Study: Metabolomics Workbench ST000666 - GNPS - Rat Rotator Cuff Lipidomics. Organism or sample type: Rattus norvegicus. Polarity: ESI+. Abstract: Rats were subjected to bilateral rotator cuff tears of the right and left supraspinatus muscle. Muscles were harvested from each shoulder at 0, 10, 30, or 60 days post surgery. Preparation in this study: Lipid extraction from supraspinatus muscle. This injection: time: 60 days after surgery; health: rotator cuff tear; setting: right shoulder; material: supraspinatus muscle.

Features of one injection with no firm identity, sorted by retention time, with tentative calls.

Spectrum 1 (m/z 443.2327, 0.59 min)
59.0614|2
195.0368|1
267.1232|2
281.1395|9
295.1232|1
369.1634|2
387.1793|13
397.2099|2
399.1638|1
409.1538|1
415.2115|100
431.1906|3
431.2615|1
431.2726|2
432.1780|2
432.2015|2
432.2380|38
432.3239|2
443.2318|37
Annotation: Ion formula probably C28H31N2O3+. A better scan would help confirm this.

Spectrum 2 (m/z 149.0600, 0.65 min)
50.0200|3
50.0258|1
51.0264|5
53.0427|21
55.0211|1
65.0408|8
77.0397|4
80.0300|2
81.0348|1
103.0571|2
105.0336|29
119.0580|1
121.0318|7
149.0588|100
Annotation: Tentatively 2-Hydroxyethyl benzoate, O=C(OCCO)c1ccccc1 (C9H10O3, [M+H-H2O]+).

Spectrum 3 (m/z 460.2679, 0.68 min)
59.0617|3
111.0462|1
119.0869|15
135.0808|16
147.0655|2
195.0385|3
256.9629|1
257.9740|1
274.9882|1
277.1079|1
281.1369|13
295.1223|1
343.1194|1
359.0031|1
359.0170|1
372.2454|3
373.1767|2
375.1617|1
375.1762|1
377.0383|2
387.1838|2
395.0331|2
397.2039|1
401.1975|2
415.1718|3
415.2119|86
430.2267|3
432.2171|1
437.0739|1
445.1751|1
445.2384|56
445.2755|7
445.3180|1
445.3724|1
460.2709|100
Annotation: Precursor loses C2H7N to 415.2119. Low-mass fragments fit 135.0808 C9H11O+.

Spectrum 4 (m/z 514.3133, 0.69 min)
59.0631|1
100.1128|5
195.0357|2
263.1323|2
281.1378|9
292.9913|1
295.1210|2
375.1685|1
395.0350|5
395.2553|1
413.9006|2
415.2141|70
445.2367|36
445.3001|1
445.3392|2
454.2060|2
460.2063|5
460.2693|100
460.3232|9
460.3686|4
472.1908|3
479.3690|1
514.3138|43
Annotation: Tentative formulas, best first: C30H44NO6+, score 0.13.

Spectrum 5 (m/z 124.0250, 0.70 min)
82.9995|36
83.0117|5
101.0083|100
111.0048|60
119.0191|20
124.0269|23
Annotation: Reads as magnesium adduct ion (MgC4H6NO2+).

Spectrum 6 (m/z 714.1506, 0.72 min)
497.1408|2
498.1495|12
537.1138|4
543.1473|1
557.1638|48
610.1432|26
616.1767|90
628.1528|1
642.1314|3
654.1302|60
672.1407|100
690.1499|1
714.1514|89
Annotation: Precursor loses C2H2O to 672.1407, C2H4O2 to 654.1302, H3PO4 to 616.1767.

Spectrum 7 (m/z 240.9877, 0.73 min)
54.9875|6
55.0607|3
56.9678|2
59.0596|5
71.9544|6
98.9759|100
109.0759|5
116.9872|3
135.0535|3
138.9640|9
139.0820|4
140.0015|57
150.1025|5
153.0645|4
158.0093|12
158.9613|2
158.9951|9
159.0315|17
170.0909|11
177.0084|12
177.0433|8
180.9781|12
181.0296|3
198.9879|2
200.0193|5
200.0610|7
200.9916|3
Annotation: Reads as metal adduct ion.

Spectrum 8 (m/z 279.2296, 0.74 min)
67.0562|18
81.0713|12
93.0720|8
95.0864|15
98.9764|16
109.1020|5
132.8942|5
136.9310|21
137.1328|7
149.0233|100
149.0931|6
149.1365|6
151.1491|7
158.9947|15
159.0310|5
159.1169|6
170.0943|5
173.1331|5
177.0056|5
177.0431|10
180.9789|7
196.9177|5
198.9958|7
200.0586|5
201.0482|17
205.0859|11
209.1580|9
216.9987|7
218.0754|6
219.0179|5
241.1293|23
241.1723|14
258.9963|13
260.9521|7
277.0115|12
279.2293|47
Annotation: Ion formula probably C18H31O2+. A better scan would help confirm this. Much of the strong signal is not assigned to this ion.

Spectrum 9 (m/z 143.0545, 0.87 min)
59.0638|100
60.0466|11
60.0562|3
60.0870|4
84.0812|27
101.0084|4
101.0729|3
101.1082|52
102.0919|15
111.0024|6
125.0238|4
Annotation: Not annotated.

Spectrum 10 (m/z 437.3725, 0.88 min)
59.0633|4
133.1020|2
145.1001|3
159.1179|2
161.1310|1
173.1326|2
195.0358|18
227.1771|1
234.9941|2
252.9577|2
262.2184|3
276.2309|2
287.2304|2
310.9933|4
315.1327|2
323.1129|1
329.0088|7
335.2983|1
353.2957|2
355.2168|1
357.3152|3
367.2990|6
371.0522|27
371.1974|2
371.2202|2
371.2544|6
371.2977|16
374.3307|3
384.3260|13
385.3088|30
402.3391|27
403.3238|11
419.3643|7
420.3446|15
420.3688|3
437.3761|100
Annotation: Ion formula probably C26H49N2O3+.

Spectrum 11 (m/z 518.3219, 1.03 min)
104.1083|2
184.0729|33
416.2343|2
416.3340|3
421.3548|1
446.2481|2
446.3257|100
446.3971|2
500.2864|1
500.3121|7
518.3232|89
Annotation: Ion formula probably C26H49NO7P+.

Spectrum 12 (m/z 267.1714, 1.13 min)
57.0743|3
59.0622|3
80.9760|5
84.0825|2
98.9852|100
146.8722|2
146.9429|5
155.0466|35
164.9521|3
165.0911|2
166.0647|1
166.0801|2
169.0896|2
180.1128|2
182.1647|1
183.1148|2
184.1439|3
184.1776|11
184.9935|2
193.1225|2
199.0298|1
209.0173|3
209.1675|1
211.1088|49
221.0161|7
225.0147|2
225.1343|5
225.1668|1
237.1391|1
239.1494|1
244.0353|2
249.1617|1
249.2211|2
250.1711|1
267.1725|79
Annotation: Ion formula probably C12H28O4P+. A better scan would help confirm this.
Peak formulas, by exact mass: m/z 267.1725 C12H28O4P+ precursor; m/z 211.1088 C8H20O4P+ loss of C4H8; m/z 155.0466 C4H12O4P+; m/z 98.9852 H4O4P+
Candidates for C12H27O4P [M+H]+, with the chance of each: 0.21 Tributyl phosphate, CCCCOP(=O)(OCCCC)OCCCC; 0.79 none of these

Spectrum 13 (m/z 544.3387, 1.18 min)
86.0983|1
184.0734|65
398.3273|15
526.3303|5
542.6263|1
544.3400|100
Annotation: Likely the lipid LPC 20:4 (C28H50NO7P, [M+H]+).
Peak formulas, by exact mass: m/z 544.3400 C28H51NO7P+ precursor; m/z 526.3303 C28H49NO6P+ loss of H2O; m/z 398.3273 C23H44NO4+; m/z 184.0734 C5H15NO4P+

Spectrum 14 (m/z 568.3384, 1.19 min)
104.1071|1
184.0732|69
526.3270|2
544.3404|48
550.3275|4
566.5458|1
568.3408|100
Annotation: Tentatively the lipid LPC 22:6 (C30H50NO7P, [M+H]+).
Peak formulas, by exact mass: m/z 568.3408 C30H51NO7P+ precursor; m/z 550.3275 C30H49NO6P+ loss of H2O; m/z 184.0732 C5H15NO4P+

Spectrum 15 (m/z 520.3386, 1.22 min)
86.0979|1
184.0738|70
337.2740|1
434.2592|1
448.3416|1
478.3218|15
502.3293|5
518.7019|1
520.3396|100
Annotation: C26H51NO7P+; most likely C26H50NO7P as [M+H]+. No structure assigned. Likely class: Glycerophospholipids.
Peak formulas, by exact mass: m/z 520.3396 C26H51NO7P+ precursor; m/z 502.3293 C26H49NO6P+ loss of H2O; m/z 184.0738 C5H15NO4P+
